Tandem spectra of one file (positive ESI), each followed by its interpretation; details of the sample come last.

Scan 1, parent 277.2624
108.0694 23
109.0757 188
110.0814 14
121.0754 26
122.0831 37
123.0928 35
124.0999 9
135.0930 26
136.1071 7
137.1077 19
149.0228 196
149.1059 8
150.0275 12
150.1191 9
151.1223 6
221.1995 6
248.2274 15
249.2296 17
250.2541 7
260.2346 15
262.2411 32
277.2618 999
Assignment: Small ions: 137.1077 C8H13N2+, 123.0928 C7H11N2+. Formula: undetermined. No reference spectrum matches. RT 468 s.

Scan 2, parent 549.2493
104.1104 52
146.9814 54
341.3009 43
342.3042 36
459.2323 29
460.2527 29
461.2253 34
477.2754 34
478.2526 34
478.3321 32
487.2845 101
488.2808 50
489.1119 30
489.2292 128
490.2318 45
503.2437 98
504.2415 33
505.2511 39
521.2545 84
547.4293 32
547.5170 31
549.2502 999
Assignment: Precursor loses CO to 521.2545, CH2O2 to 503.2437, C2H4O2 to 489.2292. Formula: undetermined. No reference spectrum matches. RT 473 s.

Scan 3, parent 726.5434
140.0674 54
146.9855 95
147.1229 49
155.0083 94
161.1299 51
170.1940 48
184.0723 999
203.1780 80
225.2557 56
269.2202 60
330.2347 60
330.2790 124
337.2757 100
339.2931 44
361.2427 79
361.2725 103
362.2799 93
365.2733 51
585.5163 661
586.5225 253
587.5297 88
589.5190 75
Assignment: Best ion formula, uncertain: C41H77NO7P+. Class: Glycerophospholipids. Confidence 0.80. RT 474 s.
Peak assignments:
  589.5190 C38H69O4+ loss of C3H8NO3P
  361.2725 C23H37O3+
  330.2790 C22H36NO+
  225.2557 C16H33+
  203.1780 C15H23+
  184.0723 C5H15NO4P+
  155.0083 C3H8O5P+
  146.9855 C4H4O4P+

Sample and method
Source given for the study: animalia
Acquired on: maXis
Preparation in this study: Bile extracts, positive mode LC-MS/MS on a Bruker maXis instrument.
Method: positive mode LC-MS/MS, maXis
Material: bile
Project: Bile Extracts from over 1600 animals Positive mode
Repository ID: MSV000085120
